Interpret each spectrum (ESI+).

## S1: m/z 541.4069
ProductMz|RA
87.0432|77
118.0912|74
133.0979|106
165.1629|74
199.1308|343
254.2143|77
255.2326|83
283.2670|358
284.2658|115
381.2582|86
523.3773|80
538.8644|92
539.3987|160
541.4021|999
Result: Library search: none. No formula scored well. Fragments with one fitting formula: 165.1629 C12H21+, 87.0432 C4H7O2+. RT = 8.5 min

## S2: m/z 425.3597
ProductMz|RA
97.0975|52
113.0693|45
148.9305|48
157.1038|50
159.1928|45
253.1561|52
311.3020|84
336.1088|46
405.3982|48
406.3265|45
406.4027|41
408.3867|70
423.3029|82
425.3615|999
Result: Ion formula probably C26H49O4+. This scan alone may not settle the call. RT = 8.6 min

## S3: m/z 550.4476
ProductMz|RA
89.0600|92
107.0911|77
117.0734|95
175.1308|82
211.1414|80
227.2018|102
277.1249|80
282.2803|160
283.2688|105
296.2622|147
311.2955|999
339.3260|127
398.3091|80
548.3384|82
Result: Ion formula probably C33H60NO5+. Estimated probability 0.57. RT = 8.5 min.
Assigned peaks: 282.2803 = C18H36NO+ | 311.2955 = C20H39O2+ | 339.3260 = C22H43O2+

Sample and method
Sample origin: Homo sapiens
Mass spectrometer: maXis impact HD
Sample: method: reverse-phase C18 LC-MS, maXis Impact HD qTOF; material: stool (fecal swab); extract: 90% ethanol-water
Study: American Gut Phase 1 - Metabolomics
